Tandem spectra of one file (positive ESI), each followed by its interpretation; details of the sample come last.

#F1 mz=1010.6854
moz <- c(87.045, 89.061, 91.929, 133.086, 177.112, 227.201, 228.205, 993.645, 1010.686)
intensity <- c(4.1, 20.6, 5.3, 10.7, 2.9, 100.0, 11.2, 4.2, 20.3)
assignment <- c("C4H7O2+", "C4H9O2+", NA, "C6H13O3+", NA, "C14H27O2+", NA, NA, "C48H100NO20+ precursor")
Interpretation: C48H100NO20+; most likely C48H96O20 as [M+NH4]+. No structure assigned. Elutes at 2.7 min.
Chance of each structure for C48H96O20 [M+NH4]+: CCCCCCCCCCCC(=O)OCCOCCOCCOCCOCCOCCOCCOCCOCCOCCOCCOCCOCCOCCOCCOCCOCCOCCO (in silico): 0.19; other: 0.81

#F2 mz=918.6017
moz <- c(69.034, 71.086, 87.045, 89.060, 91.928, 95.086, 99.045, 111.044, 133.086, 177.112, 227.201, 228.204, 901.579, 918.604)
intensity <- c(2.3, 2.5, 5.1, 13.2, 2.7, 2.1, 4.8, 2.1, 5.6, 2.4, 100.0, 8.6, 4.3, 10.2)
assignment <- c(NA, NA, "C4H7O2+", "C4H9O2+", NA, NA, "C5H7O2+", NA, "C6H13O3+", NA, "C14H27O2+", NA, "C44H85O18+ (loss of NH3)", "C44H88NO18+ precursor")
Interpretation: Tentative composition C44H88NO18+. Elutes at 2.7 min.

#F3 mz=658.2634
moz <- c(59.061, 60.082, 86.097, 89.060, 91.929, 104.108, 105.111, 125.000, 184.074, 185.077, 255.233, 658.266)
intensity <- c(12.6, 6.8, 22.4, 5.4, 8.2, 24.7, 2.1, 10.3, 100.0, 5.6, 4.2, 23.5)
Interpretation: Fragments with one fitting formula: 104.108 C5H14NO+, 89.060 C4H9O2+, 86.097 C5H12N+, 60.082 C3H10N+, 59.061 C2H7N2+. Elutes at 2.7 min.

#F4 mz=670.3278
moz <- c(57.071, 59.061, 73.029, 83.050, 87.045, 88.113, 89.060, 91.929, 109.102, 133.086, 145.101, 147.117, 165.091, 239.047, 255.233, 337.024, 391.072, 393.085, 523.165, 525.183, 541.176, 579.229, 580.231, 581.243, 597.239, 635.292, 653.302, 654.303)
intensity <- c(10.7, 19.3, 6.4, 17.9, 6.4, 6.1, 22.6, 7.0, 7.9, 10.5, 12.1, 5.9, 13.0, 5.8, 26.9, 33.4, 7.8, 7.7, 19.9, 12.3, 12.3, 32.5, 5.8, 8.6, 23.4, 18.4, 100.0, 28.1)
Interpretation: Mass differences fit NH3 to 653.302, H2O + NH3 to 635.292. Fragments with one fitting formula: 109.102 C8H13+, 89.060 C4H9O2+, 88.113 C5H14N+, 87.045 C4H7O2+, 73.029 C3H5O2+, 59.061 C2H7N2+, 57.071 C4H9+. Ranked ion formulas (unconfirmed): C34H48N5O7S+, score 0.10. Elutes at 2.8 min.

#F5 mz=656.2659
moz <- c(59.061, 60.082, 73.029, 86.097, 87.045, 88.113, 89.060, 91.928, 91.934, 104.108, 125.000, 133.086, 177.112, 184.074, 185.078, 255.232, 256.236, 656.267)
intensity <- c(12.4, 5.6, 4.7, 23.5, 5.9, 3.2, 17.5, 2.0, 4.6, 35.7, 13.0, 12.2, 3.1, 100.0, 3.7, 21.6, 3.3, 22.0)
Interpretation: Fragments with one fitting formula: 104.108 C5H14NO+, 89.060 C4H9O2+, 87.045 C4H7O2+, 86.097 C5H12N+, 60.082 C3H10N+, 59.061 C2H7N2+. Elutes at 2.8 min.

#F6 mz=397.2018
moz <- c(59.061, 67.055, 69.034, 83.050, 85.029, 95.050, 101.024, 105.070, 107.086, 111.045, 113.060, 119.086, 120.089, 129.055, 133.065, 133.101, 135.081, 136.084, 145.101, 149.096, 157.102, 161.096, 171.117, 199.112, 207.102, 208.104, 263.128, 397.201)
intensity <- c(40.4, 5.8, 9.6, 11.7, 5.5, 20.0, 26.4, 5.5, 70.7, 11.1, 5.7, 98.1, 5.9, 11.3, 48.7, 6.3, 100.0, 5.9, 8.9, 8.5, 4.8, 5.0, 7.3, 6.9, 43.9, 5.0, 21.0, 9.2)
assignment <- c(NA, "C5H7+", "C4H5O+", "C5H7O+", "C4H5O2+", "C6H7O+", "C4H5O3+", "C8H9+", "C8H11+", "C6H7O2+", "C6H9O2+", "C9H11+", NA, "C6H9O3+", "C9H9O+", "C10H13+", "C9H11O+", NA, "C11H13+", "C10H13O+", "C12H13+", "C11H13O+", "C13H15+", "C14H15O+", "C12H15O3+", NA, "C15H19O4+", "C24H29O5+ precursor")
Interpretation: C24H29O5+; most likely C24H28O5 as [M+H]+. No structure assigned. Elutes at 2.8 min.

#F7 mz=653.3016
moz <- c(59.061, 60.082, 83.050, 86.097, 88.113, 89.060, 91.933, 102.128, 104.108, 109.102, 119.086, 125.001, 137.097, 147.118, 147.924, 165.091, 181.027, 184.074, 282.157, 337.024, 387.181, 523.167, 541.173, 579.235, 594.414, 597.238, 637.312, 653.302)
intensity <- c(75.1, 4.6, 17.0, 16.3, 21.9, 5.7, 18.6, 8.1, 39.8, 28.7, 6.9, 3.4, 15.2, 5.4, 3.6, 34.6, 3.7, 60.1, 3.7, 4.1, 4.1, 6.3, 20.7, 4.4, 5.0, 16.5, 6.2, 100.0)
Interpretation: Mass differences fit C4H8 to 597.238. Fragments with one fitting formula: 147.118 C11H15+, 119.086 C9H11+, 109.102 C8H13+, 104.108 C5H14NO+, 102.128 C6H16N+, 89.060 C4H9O2+, 88.113 C5H14N+, 86.097 C5H12N+, 60.082 C3H10N+, 59.061 C2H7N2+. Ranked ion formulas (unconfirmed): C40H42N2NaO5+, score 0.13. Elutes at 2.8 min.

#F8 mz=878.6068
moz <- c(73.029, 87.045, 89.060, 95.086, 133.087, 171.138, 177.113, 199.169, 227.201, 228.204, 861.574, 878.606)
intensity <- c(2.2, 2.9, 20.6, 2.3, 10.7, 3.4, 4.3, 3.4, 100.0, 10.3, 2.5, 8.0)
assignment <- c(NA, NA, "C4H9O2+", NA, "C6H13O3+", NA, "C8H17O4+", NA, "C14H27O2+", NA, NA, "C42H88NO17+ precursor")
Interpretation: [M+NH4]+ of C42H84O17; probably CCCCCCCCCCCC(=O)OCCOCCOCCOCCOCCOCCOCCOCCOCCOCCOCCOCCOCCOCCOCCO or a near isomer. Likely class: Fatty Acyls. Elutes at 2.8 min.
Chance of each structure for C42H84O17 [M+NH4]+: CCCCCCCCCCCC(=O)OCCOCCOCCOCCOCCOCCOCCOCCOCCOCCOCCOCCOCCOCCOCCO: 0.75; other: 0.25

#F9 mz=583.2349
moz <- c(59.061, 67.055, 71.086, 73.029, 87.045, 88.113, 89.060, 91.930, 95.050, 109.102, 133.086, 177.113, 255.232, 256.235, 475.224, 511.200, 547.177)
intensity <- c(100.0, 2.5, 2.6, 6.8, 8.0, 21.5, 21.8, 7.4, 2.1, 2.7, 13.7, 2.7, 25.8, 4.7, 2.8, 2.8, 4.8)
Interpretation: Fragments with one fitting formula: 89.060 C4H9O2+, 88.113 C5H14N+, 87.045 C4H7O2+, 73.029 C3H5O2+, 59.061 C2H7N2+. Elutes at 2.8 min.

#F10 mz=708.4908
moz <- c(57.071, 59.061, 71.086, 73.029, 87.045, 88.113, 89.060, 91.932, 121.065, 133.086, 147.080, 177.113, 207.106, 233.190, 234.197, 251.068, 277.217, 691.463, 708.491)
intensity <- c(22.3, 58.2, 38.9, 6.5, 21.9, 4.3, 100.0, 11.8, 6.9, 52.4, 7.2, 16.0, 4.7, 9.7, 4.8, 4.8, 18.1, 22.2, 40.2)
assignment <- c("C4H9+", NA, "C5H11+", "C3H5O2+", "C4H7O2+", NA, "C4H9O2+", NA, "C8H9O+", "C6H13O3+", "C10H11O+", "C8H17O4+", NA, "C16H25O+", NA, NA, "C18H29O2+", "C36H67O12+ (loss of NH3)", "C36H70NO12+ precursor")
Interpretation: Tentative composition C36H70NO12+. Elutes at 2.8 min.
Chance of each structure for C36H66O12 [M+NH4]+: Octoxynol-11, CC(C)(C)CC(C)(C)c1ccc(OCCOCCOCCOCCOCCOCCOCCOCCOCCOCCOCCO)cc1: 0.44; CCCCCCCCc1ccc(OCCOCCOCCOCCOCCOCCOCCOCCOCCOCCOCCO)cc1: 0.04; other: 0.52

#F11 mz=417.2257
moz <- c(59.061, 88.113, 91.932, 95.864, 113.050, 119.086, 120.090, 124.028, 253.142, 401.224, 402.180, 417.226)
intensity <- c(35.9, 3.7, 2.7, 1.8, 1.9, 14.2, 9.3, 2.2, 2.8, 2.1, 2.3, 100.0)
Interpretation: Fragments with one fitting formula: 119.086 C9H11+, 88.113 C5H14N+, 59.061 C2H7N2+. Elutes at 2.8 min.

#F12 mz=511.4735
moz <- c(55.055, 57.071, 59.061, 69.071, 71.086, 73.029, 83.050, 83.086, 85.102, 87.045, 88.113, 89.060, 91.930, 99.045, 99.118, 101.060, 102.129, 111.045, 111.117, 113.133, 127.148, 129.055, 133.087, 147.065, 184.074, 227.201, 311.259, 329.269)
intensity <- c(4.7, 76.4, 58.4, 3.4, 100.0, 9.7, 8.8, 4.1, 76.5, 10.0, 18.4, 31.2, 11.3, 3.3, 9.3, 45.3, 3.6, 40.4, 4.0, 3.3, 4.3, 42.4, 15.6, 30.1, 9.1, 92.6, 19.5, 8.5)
assignment <- c("C4H7+", "C4H9+", NA, NA, "C5H11+", "C3H5O2+", "C5H7O+", "C6H11+", "C6H13+", "C4H7O2+", NA, NA, NA, NA, "C7H15+", "C5H9O2+", NA, "C6H7O2+", "C8H15+", NA, "C9H19+", "C6H9O3+", NA, "C6H11O4+", NA, "C14H27O2+", "C19H35O3+", "C19H37O4+")
Interpretation: Composition C32H63O4+; not identified further. Likely class: Fatty Acyls. A better scan would help confirm this. Elutes at 2.8 min.

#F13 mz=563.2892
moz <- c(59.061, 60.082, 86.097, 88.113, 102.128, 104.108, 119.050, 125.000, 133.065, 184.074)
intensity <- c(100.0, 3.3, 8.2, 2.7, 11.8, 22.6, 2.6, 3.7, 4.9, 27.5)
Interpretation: Fragments with one fitting formula: 104.108 C5H14NO+, 102.128 C6H16N+, 86.097 C5H12N+, 59.061 C2H7N2+. Elutes at 2.8 min.

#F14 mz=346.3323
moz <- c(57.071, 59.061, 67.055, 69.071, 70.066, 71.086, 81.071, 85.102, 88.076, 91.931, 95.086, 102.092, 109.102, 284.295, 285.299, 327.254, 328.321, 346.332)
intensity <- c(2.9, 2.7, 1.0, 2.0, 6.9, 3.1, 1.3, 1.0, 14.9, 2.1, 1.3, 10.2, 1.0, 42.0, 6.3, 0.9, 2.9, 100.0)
assignment <- c("C4H9+", NA, NA, "C5H9+", "C4H8N+", "C5H11+", NA, NA, "C4H10NO+", NA, NA, "C5H12NO+", NA, "C18H38NO+ (loss of C2H6O2)", NA, NA, "C20H42NO2+ (loss of H2O)", "C20H44NO3+ precursor")
Interpretation: [M+H]+ of C20H43NO3; a weak lead is 2-[2-(2-hydroxyethoxy)ethyl-tetradecylamino]ethanol, CCCCCCCCCCCCCCN(CCO)CCOCCO or something close to it. Elutes at 2.8 min.
Chance of each structure for C20H43NO3 [M+H]+: 2-[2-(2-hydroxyethoxy)ethyl-tetradecylamino]ethanol, CCCCCCCCCCCCCCN(CCO)CCOCCO: 0.53; other: 0.47

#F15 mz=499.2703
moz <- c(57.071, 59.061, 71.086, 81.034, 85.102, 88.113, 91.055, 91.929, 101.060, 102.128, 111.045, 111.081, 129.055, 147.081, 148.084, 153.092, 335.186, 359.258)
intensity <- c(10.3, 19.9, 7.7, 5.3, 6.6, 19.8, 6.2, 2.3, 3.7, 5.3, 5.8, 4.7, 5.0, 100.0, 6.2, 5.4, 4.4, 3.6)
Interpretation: Fragments with one fitting formula: 102.128 C6H16N+, 91.055 C7H7+, 88.113 C5H14N+, 85.102 C6H13+, 71.086 C5H11+, 59.061 C2H7N2+, 57.071 C4H9+. Elutes at 2.8 min.

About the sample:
Organism: Homo sapiens
Mass spectrometer: Q-Exactive
Preparation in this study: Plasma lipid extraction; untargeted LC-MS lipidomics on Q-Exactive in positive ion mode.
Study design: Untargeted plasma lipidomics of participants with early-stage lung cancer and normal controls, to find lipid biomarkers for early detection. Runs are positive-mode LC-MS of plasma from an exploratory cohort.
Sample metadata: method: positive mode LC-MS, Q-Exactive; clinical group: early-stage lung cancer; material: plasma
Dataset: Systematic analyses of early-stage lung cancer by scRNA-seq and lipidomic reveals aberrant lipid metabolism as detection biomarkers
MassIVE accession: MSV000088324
